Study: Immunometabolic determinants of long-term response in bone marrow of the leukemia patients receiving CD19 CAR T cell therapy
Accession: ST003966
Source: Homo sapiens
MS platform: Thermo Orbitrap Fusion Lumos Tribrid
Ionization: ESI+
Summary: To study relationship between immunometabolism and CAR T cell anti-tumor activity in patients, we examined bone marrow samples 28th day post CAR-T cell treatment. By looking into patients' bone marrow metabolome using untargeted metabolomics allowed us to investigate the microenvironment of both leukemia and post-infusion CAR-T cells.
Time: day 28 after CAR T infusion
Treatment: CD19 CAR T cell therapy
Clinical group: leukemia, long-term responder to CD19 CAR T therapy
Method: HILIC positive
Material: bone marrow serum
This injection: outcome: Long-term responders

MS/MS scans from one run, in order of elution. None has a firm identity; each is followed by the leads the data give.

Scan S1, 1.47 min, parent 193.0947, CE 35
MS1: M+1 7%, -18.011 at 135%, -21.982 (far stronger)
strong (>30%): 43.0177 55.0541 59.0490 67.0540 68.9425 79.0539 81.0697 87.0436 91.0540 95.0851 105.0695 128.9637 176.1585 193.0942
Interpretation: Likely Levetiracetam, CCC(C(N)=O)N1CCCC1=O (C8H14N2O2, [M+Na]+). Another ion of the same compound would help confirm this.
Peak assignments: 43.0177 C2H3O+; 55.0541 C4H7+; 59.0490 C3H7O+; 67.0540 C5H7+; 79.0539 C6H7+; 81.0697 C6H9+; 87.0436 C4H7O2+; 91.0540 C7H7+; 95.0851 C7H11+ (CH3N2NaO2 lost); 105.0695 C8H9+ (H5N2NaO2 lost); 193.0942 C8H14N2NaO2+ precursor

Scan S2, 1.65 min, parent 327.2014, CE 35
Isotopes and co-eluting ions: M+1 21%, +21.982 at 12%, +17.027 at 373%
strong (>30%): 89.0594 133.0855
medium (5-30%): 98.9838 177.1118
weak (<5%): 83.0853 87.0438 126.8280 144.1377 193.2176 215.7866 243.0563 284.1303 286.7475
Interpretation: Likely heptaethylene glycol, OCCOCCOCCOCCOCCOCCOCCO (C14H30O8, [M+H]+).
Chance of each structure for C14H30O8 [M+H]+: heptaethylene glycol, OCCOCCOCCOCCOCCOCCOCCO 0.76; none of these 0.24
Peak assignments: 87.0438 C4H7O2+; 89.0594 C4H9O2+; 133.0855 C6H13O3+; 177.1118 C8H17O4+

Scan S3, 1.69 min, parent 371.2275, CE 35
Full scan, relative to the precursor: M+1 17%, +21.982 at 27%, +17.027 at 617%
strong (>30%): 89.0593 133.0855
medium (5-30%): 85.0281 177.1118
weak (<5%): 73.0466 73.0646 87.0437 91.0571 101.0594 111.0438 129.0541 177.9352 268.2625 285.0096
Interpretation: [M+H]+ of C16H34O9; best candidate, uncertain: Octaethylene glycol, OCCOCCOCCOCCOCCOCCOCCOCCO. Class: Organooxygen compounds.
Chance of each structure for C16H34O9 [M+H]+: Octaethylene glycol, OCCOCCOCCOCCOCCOCCOCCOCCO 0.65; none of these 0.35
Peak assignments: 85.0281 C4H5O2+; 87.0437 C4H7O2+; 89.0593 C4H9O2+; 133.0855 C6H13O3+; 177.1118 C8H17O4+

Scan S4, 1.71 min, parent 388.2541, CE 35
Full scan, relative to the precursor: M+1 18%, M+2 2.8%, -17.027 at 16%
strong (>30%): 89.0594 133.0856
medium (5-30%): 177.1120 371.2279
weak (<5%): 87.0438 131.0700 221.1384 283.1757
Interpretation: [M+NH4]+ of C16H34O9; best candidate, uncertain: Octaethylene glycol, OCCOCCOCCOCCOCCOCCOCCOCCO. Class: Organooxygen compounds.
Chance of each structure for C16H34O9 [M+NH4]+: Octaethylene glycol, OCCOCCOCCOCCOCCOCCOCCOCCO 0.62; none of these 0.38
Peak assignments: 89.0594 C4H9O2+; 133.0856 C6H13O3+; 177.1120 C8H17O4+

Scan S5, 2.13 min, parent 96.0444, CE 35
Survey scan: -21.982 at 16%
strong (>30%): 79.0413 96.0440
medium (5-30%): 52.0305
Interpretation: Likely Pyridine-N-oxide, [O-][n+]1ccccc1 (C5H5NO, [M+H]+).
Chance of each structure for C5H5NO [M+H]+: Pyridine-N-oxide, [O-][n+]1ccccc1 0.75; N-cyclopent-2-yn-1-ylidenehydroxylamine, ON=C1C#CCC1 0.10; none of these 0.15
Peak assignments: 79.0413 C5H5N+•; 96.0440 C5H6NO+ precursor

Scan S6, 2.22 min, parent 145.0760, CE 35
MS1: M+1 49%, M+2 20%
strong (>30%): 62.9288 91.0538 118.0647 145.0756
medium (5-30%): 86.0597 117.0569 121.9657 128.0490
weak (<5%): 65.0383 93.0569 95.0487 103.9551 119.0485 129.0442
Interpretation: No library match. No confident formula. Neutral losses: HCN to 118.0647. Fragments with one fitting formula: 128.0490 C9H6N+, 118.0647 C8H8N+, 91.0538 C7H7+. Possible markers: 91.0538 (benzyl or tropylium).

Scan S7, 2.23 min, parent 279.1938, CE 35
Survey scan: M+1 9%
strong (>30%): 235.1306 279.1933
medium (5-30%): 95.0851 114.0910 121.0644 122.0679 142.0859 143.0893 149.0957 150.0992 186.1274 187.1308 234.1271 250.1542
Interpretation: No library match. No confident formula. Fragments with one fitting formula: 149.0957 C10H13O+, 121.0644 C8H9O+, 114.0910 C6H12NO+, 95.0851 C7H11+.

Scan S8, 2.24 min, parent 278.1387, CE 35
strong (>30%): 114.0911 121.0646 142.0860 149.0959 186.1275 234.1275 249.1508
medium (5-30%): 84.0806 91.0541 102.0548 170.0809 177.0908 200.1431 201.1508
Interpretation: Likely formula C15H19NO4 ([M+H]+, ion C15H20NO4+). The spectrum may be mixed.
Peak assignments: 84.0806 C5H10N+; 91.0541 C7H7+; 102.0548 C4H8NO2+; 114.0911 C6H12NO+; 121.0646 C8H9O+; 142.0860 C7H12NO2+; 149.0959 C10H13O+; 170.0809 C8H12NO3+; 177.0908 C11H13O2+; 186.1275 C13H16N+ (C2H4O4 lost); 200.1431 C14H18N+ (CH2O4 lost)

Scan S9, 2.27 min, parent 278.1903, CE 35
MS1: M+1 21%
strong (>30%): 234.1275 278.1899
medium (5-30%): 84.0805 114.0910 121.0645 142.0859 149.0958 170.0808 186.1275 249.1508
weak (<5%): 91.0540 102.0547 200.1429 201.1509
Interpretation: Best ion formula, uncertain: C20H24N+. This spectrum alone may not be enough to confirm it.

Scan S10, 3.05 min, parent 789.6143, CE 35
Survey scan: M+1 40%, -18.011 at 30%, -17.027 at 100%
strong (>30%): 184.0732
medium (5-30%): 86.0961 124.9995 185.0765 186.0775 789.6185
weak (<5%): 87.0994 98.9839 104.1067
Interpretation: Best ion formula, uncertain: C43H86N2O8P+. Another ion of the same compound would help confirm this.
Peak assignments: 86.0961 C5H12N+; 124.9995 C2H6O4P+; 184.0732 C5H15NO4P+

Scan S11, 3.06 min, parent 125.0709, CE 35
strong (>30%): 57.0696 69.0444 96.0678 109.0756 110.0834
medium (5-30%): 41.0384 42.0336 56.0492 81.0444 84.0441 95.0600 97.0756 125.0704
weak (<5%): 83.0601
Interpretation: Likely formula C6H8N2O ([M+H]+, ion C6H9N2O+). The spectrum may be mixed.
Chance of each structure: Cn1cnc(CC=O)c1 as [M+H]+ 0.09; 1-(1H-imidazol-3-ium-3-yl)propan-2-one, CC(=O)C[n+]1cc[nH]c1 as [M+H]+ 0.07; none of these 0.84
Peak assignments: 41.0384 C3H5+ (C3H4N2O lost); 42.0336 C2H4N+ (C4H5NO lost); 56.0492 C3H6N+ (C3H3NO lost); 57.0696 C4H9+ (C2N2O lost); 69.0444 C3H5N2+ (C3H4O lost); 81.0444 C4H5N2+ (C2H4O lost); 83.0601 C4H7N2+ (C2H2O lost); 84.0441 C4H6NO+ (C2H3N lost); 95.0600 C5H7N2+ (CH2O lost); 97.0756 C5H9N2+ (CO lost); 125.0704 C6H9N2O+ precursor

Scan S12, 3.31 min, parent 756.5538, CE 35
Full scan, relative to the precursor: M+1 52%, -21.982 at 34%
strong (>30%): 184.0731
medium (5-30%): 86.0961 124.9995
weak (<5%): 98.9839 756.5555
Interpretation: Likely formula C42H78NO8P ([M+H]+, ion C42H79NO8P+).
Peak assignments: 86.0961 C5H12N+; 124.9995 C2H6O4P+; 184.0731 C5H15NO4P+; 756.5555 C42H79NO8P+ precursor

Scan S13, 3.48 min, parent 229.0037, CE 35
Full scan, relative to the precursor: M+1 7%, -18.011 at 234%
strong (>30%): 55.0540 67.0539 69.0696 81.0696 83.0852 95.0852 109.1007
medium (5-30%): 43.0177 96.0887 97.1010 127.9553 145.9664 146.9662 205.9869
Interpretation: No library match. No confident formula.

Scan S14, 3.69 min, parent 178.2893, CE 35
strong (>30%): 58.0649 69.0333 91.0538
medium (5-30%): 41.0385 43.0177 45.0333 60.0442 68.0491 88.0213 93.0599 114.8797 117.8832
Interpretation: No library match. No confident formula.

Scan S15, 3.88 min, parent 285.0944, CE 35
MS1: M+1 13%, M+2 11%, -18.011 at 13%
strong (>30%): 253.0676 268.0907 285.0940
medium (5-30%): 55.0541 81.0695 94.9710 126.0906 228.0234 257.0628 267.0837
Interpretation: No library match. No confident formula. Neutral losses: H2O to 267.0837, C2H4 to 257.0628, CH4O to 253.0676. Fragments with one fitting formula: 126.0906 C7H12NO+, 81.0695 C6H9+, 55.0541 C4H7+.

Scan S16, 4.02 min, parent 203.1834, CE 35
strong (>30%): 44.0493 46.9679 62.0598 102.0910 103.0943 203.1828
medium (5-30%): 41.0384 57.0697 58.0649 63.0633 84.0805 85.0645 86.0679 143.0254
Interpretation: [M+H]+ of C11H23NO2; best candidate, uncertain: 4-Hydroxy-1-(2-hydroxyethyl)-2,2,6,6-tetramethylpiperidine, CC1(C)CC(O)CC(C)(C)N1CCO. What was isolated is the M+1 isotope of that ion.

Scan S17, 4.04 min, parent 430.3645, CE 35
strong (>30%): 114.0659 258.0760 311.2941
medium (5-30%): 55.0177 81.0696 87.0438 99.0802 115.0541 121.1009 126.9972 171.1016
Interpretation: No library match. No confident formula. Fragments with one fitting formula: 121.1009 C9H13+, 115.0541 C9H7+, 114.0659 C4H8N3O+, 99.0802 C6H11O+, 87.0438 C4H7O2+, 81.0696 C6H9+, 55.0177 C3H3O+.

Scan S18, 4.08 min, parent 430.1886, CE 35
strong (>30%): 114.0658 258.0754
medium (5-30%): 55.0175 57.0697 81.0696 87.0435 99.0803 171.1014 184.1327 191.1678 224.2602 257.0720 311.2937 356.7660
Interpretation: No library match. No confident formula. Fragments with one fitting formula: 171.1014 C9H15O3+, 114.0658 C4H8N3O+, 99.0803 C6H11O+, 87.0435 C4H7O2+, 81.0696 C6H9+, 57.0697 C4H9+, 55.0175 C3H3O+.

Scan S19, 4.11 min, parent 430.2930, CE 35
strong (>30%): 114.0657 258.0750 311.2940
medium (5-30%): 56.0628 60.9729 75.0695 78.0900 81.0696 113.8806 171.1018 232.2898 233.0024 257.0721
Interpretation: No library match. No confident formula. Fragments with one fitting formula: 114.0657 C4H8N3O+, 81.0696 C6H9+.

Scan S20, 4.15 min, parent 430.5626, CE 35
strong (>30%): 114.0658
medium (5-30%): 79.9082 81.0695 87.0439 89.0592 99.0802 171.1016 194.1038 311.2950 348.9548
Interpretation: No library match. No confident formula. Fragments with one fitting formula: 114.0658 C4H8N3O+, 99.0802 C6H11O+, 89.0592 C4H9O2+, 87.0439 C4H7O2+, 81.0695 C6H9+. Possible markers: 89.0592 (polyethylene glycol unit).

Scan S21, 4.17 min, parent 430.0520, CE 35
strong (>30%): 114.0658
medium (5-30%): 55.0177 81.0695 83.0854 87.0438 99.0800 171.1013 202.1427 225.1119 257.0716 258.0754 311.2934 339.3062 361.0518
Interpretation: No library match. No confident formula. Fragments with one fitting formula: 171.1013 C9H15O3+, 114.0658 C4H8N3O+, 99.0800 C6H11O+, 87.0438 C4H7O2+, 83.0854 C6H11+, 81.0695 C6H9+, 55.0177 C3H3O+.

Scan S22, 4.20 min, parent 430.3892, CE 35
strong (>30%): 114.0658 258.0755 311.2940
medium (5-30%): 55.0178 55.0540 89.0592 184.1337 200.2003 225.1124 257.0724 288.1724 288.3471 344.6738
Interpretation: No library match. No confident formula. Fragments with one fitting formula: 114.0658 C4H8N3O+, 89.0592 C4H9O2+, 55.0540 C4H7+, 55.0178 C3H3O+.

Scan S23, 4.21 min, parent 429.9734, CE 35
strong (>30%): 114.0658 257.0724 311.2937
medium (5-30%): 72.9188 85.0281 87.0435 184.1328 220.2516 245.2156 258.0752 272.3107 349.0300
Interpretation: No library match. No confident formula. Fragments with one fitting formula: 114.0658 C4H8N3O+, 87.0435 C4H7O2+, 85.0281 C4H5O2+.

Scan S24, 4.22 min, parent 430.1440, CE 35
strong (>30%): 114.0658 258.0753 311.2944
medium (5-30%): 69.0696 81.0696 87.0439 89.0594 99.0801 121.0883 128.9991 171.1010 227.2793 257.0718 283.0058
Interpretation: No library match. No confident formula. Fragments with one fitting formula: 171.1010 C9H15O3+, 114.0658 C4H8N3O+, 99.0801 C6H11O+, 89.0594 C4H9O2+, 87.0439 C4H7O2+, 81.0696 C6H9+, 69.0696 C5H9+. Possible markers: 89.0594 (polyethylene glycol unit).

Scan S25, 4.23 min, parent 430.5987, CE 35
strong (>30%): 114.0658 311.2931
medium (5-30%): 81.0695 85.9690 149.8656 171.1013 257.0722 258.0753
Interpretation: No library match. No confident formula. Fragments with one fitting formula: 171.1013 C9H15O3+, 114.0658 C4H8N3O+, 81.0695 C6H9+.

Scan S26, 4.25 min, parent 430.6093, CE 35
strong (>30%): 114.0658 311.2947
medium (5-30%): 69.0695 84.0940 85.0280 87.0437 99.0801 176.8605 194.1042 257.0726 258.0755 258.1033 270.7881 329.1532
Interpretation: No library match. No confident formula. Fragments with one fitting formula: 114.0658 C4H8N3O+, 99.0801 C6H11O+, 87.0437 C4H7O2+, 85.0280 C4H5O2+, 69.0695 C5H9+.

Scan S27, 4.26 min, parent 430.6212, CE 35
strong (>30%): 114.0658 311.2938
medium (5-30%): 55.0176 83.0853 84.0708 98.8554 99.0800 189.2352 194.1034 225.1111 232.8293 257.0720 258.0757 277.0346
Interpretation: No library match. No confident formula. Fragments with one fitting formula: 114.0658 C4H8N3O+, 99.0800 C6H11O+, 83.0853 C6H11+, 55.0176 C3H3O+.

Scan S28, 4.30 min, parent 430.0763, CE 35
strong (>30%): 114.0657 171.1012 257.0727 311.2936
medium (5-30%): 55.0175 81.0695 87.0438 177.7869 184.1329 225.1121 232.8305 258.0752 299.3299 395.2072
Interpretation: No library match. No confident formula. Fragments with one fitting formula: 171.1012 C9H15O3+, 114.0657 C4H8N3O+, 87.0438 C4H7O2+, 81.0695 C6H9+, 55.0175 C3H3O+.

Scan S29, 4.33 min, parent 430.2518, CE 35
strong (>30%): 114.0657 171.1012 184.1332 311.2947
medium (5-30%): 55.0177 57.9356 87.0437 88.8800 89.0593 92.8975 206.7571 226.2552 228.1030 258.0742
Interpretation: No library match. No confident formula. Fragments with one fitting formula: 171.1012 C9H15O3+, 114.0657 C4H8N3O+, 89.0593 C4H9O2+, 87.0437 C4H7O2+, 55.0177 C3H3O+. Possible markers: 89.0593 (polyethylene glycol unit). The spectrum may be mixed.
